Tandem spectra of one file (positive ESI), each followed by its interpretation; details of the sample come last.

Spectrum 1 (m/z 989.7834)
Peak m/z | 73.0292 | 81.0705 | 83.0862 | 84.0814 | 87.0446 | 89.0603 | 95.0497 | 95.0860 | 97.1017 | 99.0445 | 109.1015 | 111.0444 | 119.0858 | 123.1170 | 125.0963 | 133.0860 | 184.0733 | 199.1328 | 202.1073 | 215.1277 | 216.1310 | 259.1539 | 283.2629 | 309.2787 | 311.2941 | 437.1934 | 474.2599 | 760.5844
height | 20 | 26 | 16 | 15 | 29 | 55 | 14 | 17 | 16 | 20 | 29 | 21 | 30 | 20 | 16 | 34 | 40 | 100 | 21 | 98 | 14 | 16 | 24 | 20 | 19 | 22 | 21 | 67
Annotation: Low-mass fragments fit 111.0444 C6H7O2+, 109.1015 C8H13+, 99.0445 C5H7O2+, 97.1017 C7H13+, 95.0860 C7H11+, 95.0497 C6H7O+, 89.0603 C4H9O2+, 87.0446 C4H7O2+, 84.0814 C5H10N+, 83.0862 C6H11+, 81.0705 C6H9+, 73.0292 C3H5O2+. Formula: undetermined. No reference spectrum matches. Energy setting: 25.

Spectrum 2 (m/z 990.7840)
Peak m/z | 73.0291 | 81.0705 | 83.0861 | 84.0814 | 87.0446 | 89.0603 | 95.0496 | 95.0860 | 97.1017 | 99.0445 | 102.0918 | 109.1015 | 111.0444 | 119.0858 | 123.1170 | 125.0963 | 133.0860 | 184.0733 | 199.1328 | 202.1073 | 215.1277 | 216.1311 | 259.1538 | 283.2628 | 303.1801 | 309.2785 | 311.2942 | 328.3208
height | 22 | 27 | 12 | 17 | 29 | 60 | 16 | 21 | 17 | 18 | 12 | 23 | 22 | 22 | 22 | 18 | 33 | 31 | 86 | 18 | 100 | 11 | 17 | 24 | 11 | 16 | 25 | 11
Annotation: Low-mass fragments fit 111.0444 C6H7O2+, 109.1015 C8H13+, 102.0918 C5H12NO+, 99.0445 C5H7O2+, 97.1017 C7H13+, 95.0860 C7H11+, 95.0496 C6H7O+, 89.0603 C4H9O2+, 87.0446 C4H7O2+, 84.0814 C5H10N+, 83.0861 C6H11+, 81.0705 C6H9+, 73.0291 C3H5O2+. Formula: undetermined. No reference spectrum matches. Energy setting: 25.

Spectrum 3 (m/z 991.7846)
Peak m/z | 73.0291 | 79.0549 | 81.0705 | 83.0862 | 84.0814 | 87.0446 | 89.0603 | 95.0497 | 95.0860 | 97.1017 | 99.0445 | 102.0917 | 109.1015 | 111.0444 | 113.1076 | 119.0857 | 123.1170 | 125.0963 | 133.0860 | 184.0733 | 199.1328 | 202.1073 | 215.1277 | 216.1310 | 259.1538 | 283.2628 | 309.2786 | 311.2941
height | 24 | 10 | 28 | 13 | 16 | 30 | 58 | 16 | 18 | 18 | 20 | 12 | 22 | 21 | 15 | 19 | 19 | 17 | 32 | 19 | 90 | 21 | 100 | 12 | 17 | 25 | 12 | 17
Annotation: Low-mass fragments fit 113.1076 C6H13N2+, 111.0444 C6H7O2+, 109.1015 C8H13+, 102.0917 C5H12NO+, 99.0445 C5H7O2+, 97.1017 C7H13+, 95.0860 C7H11+, 95.0497 C6H7O+, 89.0603 C4H9O2+, 87.0446 C4H7O2+, 84.0814 C5H10N+, 83.0862 C6H11+, 81.0705 C6H9+, 79.0549 C6H7+, 73.0291 C3H5O2+. Formula: undetermined. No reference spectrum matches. Energy setting: 25.

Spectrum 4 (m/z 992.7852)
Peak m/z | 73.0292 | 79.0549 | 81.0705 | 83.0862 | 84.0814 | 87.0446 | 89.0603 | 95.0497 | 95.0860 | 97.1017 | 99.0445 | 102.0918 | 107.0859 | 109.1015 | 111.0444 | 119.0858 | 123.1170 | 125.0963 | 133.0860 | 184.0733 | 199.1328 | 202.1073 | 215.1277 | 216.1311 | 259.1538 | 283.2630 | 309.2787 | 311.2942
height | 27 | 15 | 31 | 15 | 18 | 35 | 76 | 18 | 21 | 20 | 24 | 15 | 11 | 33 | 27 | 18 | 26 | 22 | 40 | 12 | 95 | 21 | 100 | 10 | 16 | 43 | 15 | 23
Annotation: Low-mass fragments fit 111.0444 C6H7O2+, 109.1015 C8H13+, 107.0859 C8H11+, 102.0918 C5H12NO+, 99.0445 C5H7O2+, 97.1017 C7H13+, 95.0860 C7H11+, 95.0497 C6H7O+, 89.0603 C4H9O2+, 87.0446 C4H7O2+, 84.0814 C5H10N+, 83.0862 C6H11+, 81.0705 C6H9+, 79.0549 C6H7+, 73.0292 C3H5O2+. Formula: undetermined. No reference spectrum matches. Energy setting: 25.

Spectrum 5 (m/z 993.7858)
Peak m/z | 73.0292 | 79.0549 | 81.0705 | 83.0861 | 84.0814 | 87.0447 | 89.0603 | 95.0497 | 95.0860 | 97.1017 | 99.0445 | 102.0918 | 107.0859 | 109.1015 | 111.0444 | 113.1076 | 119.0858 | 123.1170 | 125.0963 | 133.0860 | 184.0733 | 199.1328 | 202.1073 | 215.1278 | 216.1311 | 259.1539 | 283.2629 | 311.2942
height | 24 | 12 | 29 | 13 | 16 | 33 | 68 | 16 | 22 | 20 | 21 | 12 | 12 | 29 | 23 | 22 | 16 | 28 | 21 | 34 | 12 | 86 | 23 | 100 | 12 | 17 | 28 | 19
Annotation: Low-mass fragments fit 111.0444 C6H7O2+, 109.1015 C8H13+, 107.0859 C8H11+, 102.0918 C5H12NO+, 99.0445 C5H7O2+, 97.1017 C7H13+, 95.0860 C7H11+, 95.0497 C6H7O+, 89.0603 C4H9O2+, 87.0447 C4H7O2+, 84.0814 C5H10N+, 83.0861 C6H11+, 81.0705 C6H9+, 79.0549 C6H7+, 73.0292 C3H5O2+. Formula: undetermined. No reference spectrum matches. Energy setting: 25.

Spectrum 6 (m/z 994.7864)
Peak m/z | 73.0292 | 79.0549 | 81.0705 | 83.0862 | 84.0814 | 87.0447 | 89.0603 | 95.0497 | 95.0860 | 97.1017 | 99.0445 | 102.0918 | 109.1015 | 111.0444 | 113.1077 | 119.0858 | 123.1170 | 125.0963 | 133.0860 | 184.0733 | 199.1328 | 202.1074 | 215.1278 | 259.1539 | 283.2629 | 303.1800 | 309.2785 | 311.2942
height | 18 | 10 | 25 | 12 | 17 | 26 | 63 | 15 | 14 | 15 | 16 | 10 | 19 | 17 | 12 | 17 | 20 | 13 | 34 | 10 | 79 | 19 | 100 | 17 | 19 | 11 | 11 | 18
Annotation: Low-mass fragments fit 113.1077 C6H13N2+, 111.0444 C6H7O2+, 109.1015 C8H13+, 102.0918 C5H12NO+, 99.0445 C5H7O2+, 97.1017 C7H13+, 95.0860 C7H11+, 95.0497 C6H7O+, 89.0603 C4H9O2+, 87.0447 C4H7O2+, 84.0814 C5H10N+, 83.0862 C6H11+, 81.0705 C6H9+, 79.0549 C6H7+, 73.0292 C3H5O2+. Formula: undetermined. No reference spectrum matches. Energy setting: 25.

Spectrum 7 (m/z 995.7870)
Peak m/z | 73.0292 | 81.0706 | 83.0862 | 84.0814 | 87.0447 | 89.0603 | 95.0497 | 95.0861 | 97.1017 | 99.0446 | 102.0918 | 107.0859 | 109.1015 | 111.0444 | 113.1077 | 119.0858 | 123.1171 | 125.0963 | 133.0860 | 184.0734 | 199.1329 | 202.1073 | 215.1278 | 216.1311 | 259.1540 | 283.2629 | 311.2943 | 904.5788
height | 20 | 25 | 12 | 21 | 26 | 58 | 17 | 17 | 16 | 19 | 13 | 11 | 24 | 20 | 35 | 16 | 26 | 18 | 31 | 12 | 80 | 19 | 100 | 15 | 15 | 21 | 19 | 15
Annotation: Low-mass fragments fit 113.1077 C6H13N2+, 111.0444 C6H7O2+, 109.1015 C8H13+, 107.0859 C8H11+, 102.0918 C5H12NO+, 99.0446 C5H7O2+, 97.1017 C7H13+, 95.0861 C7H11+, 95.0497 C6H7O+, 89.0603 C4H9O2+, 87.0447 C4H7O2+, 84.0814 C5H10N+, 83.0862 C6H11+, 81.0706 C6H9+, 73.0292 C3H5O2+. Formula: undetermined. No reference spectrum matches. Energy setting: 25.

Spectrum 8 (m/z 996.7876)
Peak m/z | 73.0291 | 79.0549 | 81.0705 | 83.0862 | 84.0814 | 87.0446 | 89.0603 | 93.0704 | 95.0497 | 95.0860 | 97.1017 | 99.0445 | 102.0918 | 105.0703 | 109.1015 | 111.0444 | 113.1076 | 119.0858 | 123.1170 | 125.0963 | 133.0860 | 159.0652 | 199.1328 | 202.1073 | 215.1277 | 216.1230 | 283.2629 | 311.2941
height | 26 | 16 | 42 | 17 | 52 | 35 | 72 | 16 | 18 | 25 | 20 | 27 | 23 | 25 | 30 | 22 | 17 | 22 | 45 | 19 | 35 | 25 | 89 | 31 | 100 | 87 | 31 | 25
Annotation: Low-mass fragments fit 113.1076 C6H13N2+, 111.0444 C6H7O2+, 109.1015 C8H13+, 105.0703 C8H9+, 102.0918 C5H12NO+, 99.0445 C5H7O2+, 97.1017 C7H13+, 95.0860 C7H11+, 95.0497 C6H7O+, 93.0704 C7H9+, 89.0603 C4H9O2+, 87.0446 C4H7O2+, 84.0814 C5H10N+, 83.0862 C6H11+, 81.0705 C6H9+, 79.0549 C6H7+, 73.0291 C3H5O2+. Formula: undetermined. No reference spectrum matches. Energy setting: 25.

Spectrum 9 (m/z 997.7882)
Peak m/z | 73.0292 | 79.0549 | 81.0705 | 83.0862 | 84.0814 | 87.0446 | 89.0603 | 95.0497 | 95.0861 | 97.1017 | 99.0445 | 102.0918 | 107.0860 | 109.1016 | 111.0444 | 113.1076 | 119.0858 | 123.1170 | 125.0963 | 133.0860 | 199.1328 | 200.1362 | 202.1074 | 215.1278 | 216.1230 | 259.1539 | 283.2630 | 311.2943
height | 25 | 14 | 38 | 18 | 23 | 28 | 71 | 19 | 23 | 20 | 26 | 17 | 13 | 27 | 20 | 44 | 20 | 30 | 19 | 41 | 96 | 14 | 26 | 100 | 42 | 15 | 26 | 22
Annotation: Low-mass fragments fit 113.1076 C6H13N2+, 111.0444 C6H7O2+, 109.1016 C8H13+, 107.0860 C8H11+, 102.0918 C5H12NO+, 99.0445 C5H7O2+, 97.1017 C7H13+, 95.0861 C7H11+, 95.0497 C6H7O+, 89.0603 C4H9O2+, 87.0446 C4H7O2+, 84.0814 C5H10N+, 83.0862 C6H11+, 81.0705 C6H9+, 79.0549 C6H7+, 73.0292 C3H5O2+. Formula: undetermined. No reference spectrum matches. Energy setting: 25.

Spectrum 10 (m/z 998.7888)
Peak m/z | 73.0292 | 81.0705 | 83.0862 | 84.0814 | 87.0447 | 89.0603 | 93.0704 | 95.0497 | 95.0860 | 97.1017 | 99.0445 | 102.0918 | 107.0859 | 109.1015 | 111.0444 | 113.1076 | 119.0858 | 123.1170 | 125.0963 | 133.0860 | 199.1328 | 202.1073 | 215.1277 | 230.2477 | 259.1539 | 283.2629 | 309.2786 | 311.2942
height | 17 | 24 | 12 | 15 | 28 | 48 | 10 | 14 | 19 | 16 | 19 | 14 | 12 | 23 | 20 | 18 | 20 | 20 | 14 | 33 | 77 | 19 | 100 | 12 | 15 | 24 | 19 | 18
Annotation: Low-mass fragments fit 111.0444 C6H7O2+, 109.1015 C8H13+, 107.0859 C8H11+, 102.0918 C5H12NO+, 99.0445 C5H7O2+, 97.1017 C7H13+, 95.0860 C7H11+, 95.0497 C6H7O+, 93.0704 C7H9+, 89.0603 C4H9O2+, 87.0447 C4H7O2+, 84.0814 C5H10N+, 83.0862 C6H11+, 81.0705 C6H9+, 73.0292 C3H5O2+. Formula: undetermined. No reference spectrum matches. Energy setting: 25.

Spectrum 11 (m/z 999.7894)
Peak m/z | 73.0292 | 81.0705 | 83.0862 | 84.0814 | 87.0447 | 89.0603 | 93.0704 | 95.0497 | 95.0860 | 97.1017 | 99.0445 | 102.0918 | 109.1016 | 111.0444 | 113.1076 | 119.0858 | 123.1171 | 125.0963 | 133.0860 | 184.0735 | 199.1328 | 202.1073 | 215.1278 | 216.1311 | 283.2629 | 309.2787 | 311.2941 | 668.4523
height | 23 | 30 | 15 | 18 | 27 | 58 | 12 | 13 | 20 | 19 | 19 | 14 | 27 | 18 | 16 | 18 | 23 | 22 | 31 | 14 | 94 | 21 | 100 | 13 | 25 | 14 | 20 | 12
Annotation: Low-mass fragments fit 113.1076 C6H13N2+, 111.0444 C6H7O2+, 109.1016 C8H13+, 102.0918 C5H12NO+, 99.0445 C5H7O2+, 97.1017 C7H13+, 95.0860 C7H11+, 95.0497 C6H7O+, 93.0704 C7H9+, 89.0603 C4H9O2+, 87.0447 C4H7O2+, 84.0814 C5H10N+, 83.0862 C6H11+, 81.0705 C6H9+, 73.0292 C3H5O2+. Formula: undetermined. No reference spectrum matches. Energy setting: 25.

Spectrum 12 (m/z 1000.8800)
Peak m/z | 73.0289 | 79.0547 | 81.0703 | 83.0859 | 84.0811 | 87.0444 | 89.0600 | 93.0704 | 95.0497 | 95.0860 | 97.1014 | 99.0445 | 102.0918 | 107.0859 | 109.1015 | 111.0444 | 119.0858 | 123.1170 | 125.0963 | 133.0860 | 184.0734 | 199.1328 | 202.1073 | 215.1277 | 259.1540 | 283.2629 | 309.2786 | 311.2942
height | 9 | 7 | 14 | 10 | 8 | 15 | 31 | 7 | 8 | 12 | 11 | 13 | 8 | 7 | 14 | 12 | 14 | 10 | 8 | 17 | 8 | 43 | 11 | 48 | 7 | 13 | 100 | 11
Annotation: Low-mass fragments fit 111.0444 C6H7O2+, 109.1015 C8H13+, 107.0859 C8H11+, 102.0918 C5H12NO+, 99.0445 C5H7O2+, 97.1014 C7H13+, 95.0860 C7H11+, 95.0497 C6H7O+, 93.0704 C7H9+, 89.0600 C4H9O2+, 87.0444 C4H7O2+, 84.0811 C5H10N+, 83.0859 C6H11+, 81.0703 C6H9+, 79.0547 C6H7+, 73.0289 C3H5O2+. Formula: undetermined. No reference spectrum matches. Energy setting: 25.

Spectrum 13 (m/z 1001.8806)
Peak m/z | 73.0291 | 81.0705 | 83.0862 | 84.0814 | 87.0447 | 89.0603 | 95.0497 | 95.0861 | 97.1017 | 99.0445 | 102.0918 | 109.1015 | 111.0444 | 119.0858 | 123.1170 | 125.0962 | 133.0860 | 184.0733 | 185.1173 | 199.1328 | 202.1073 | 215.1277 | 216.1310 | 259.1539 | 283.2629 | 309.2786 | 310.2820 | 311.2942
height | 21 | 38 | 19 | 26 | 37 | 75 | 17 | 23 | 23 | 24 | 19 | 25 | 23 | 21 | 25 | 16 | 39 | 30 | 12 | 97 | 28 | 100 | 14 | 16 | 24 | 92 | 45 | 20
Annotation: Low-mass fragments fit 111.0444 C6H7O2+, 109.1015 C8H13+, 102.0918 C5H12NO+, 99.0445 C5H7O2+, 97.1017 C7H13+, 95.0861 C7H11+, 95.0497 C6H7O+, 89.0603 C4H9O2+, 87.0447 C4H7O2+, 84.0814 C5H10N+, 83.0862 C6H11+, 81.0705 C6H9+, 73.0291 C3H5O2+. Formula: undetermined. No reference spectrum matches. Energy setting: 25.

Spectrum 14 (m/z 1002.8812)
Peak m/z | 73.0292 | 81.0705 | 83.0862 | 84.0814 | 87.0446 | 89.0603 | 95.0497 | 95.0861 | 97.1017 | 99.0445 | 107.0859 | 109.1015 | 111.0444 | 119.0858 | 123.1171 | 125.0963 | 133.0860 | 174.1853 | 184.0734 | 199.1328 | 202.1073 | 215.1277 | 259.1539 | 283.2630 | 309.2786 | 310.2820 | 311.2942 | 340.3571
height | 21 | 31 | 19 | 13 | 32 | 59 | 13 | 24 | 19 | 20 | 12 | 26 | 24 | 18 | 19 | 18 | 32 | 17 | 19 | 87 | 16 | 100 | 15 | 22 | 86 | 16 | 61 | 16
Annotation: Low-mass fragments fit 111.0444 C6H7O2+, 109.1015 C8H13+, 107.0859 C8H11+, 99.0445 C5H7O2+, 97.1017 C7H13+, 95.0861 C7H11+, 95.0497 C6H7O+, 89.0603 C4H9O2+, 87.0446 C4H7O2+, 84.0814 C5H10N+, 83.0862 C6H11+, 81.0705 C6H9+, 73.0292 C3H5O2+. Formula: undetermined. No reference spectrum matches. Energy setting: 25.

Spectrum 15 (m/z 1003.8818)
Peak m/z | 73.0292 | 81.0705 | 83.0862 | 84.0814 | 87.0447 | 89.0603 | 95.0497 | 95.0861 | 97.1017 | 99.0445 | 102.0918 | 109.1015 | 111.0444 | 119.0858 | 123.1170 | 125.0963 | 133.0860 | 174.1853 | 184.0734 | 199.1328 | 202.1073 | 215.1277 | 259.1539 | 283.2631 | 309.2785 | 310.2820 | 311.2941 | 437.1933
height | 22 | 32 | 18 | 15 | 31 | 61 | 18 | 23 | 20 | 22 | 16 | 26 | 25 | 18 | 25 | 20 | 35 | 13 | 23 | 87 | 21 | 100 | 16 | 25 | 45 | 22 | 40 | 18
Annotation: Low-mass fragments fit 111.0444 C6H7O2+, 109.1015 C8H13+, 102.0918 C5H12NO+, 99.0445 C5H7O2+, 97.1017 C7H13+, 95.0861 C7H11+, 95.0497 C6H7O+, 89.0603 C4H9O2+, 87.0447 C4H7O2+, 84.0814 C5H10N+, 83.0862 C6H11+, 81.0705 C6H9+, 73.0292 C3H5O2+. Formula: undetermined. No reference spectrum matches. Energy setting: 25.

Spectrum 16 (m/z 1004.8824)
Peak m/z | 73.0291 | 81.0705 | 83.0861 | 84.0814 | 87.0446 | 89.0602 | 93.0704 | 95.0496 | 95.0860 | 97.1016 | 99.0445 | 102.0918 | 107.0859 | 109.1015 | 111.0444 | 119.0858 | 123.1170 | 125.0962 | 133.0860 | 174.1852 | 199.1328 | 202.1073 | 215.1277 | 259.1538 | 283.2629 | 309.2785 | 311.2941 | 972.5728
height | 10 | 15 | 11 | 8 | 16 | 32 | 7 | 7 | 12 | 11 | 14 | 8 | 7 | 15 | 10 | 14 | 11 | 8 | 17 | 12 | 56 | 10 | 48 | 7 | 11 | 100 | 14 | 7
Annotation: Low-mass fragments fit 111.0444 C6H7O2+, 109.1015 C8H13+, 107.0859 C8H11+, 102.0918 C5H12NO+, 99.0445 C5H7O2+, 97.1016 C7H13+, 95.0860 C7H11+, 95.0496 C6H7O+, 93.0704 C7H9+, 89.0602 C4H9O2+, 87.0446 C4H7O2+, 84.0814 C5H10N+, 83.0861 C6H11+, 81.0705 C6H9+, 73.0291 C3H5O2+. Formula: undetermined. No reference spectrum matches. Energy setting: 25.

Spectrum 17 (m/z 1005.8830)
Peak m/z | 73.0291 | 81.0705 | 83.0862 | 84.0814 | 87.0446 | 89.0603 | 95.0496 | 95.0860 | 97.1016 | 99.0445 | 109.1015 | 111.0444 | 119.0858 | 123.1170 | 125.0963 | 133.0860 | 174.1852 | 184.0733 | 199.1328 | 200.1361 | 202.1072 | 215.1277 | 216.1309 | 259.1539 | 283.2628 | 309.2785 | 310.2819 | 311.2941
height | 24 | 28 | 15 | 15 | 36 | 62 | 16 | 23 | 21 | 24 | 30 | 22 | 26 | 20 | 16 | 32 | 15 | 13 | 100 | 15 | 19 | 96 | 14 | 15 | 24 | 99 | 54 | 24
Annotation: Low-mass fragments fit 111.0444 C6H7O2+, 109.1015 C8H13+, 99.0445 C5H7O2+, 97.1016 C7H13+, 95.0860 C7H11+, 95.0496 C6H7O+, 89.0603 C4H9O2+, 87.0446 C4H7O2+, 84.0814 C5H10N+, 83.0862 C6H11+, 81.0705 C6H9+, 73.0291 C3H5O2+. Formula: undetermined. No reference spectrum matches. Energy setting: 25.

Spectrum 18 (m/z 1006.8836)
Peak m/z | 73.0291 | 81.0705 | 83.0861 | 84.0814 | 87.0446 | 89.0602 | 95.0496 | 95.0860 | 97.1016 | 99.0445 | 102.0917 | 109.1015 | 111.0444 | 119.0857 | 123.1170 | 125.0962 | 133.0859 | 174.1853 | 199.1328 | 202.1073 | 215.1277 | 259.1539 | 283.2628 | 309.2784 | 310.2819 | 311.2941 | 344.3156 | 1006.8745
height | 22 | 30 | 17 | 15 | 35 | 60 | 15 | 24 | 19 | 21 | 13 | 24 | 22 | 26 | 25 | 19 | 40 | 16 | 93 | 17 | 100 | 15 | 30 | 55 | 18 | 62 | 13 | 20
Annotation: Low-mass fragments fit 111.0444 C6H7O2+, 109.1015 C8H13+, 102.0917 C5H12NO+, 99.0445 C5H7O2+, 97.1016 C7H13+, 95.0860 C7H11+, 95.0496 C6H7O+, 89.0602 C4H9O2+, 87.0446 C4H7O2+, 84.0814 C5H10N+, 83.0861 C6H11+, 81.0705 C6H9+, 73.0291 C3H5O2+. Formula: undetermined. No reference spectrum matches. Energy setting: 25.

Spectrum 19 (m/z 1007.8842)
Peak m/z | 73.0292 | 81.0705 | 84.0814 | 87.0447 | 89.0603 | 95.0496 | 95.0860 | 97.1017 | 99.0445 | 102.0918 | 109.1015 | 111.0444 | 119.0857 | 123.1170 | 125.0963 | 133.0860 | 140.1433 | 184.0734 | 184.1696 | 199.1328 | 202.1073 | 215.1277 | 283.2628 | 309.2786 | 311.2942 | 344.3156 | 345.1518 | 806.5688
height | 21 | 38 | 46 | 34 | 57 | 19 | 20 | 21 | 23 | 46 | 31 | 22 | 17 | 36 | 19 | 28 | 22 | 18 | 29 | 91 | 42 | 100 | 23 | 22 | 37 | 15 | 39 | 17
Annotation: Low-mass fragments fit 111.0444 C6H7O2+, 109.1015 C8H13+, 102.0918 C5H12NO+, 99.0445 C5H7O2+, 97.1017 C7H13+, 95.0860 C7H11+, 95.0496 C6H7O+, 89.0603 C4H9O2+, 87.0447 C4H7O2+, 84.0814 C5H10N+, 81.0705 C6H9+, 73.0292 C3H5O2+. Formula: undetermined. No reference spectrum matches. Energy setting: 25.

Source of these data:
Organism or sample type: Mus musculus
Mass spectrometer: Thermo Q Exactive Plus Orbitrap
Sample: material: liver; treatment: vehicle (PBS); time: 12 weeks; condition: PBS; chromatography: None (Direct infusion); sample source: Liver
Title: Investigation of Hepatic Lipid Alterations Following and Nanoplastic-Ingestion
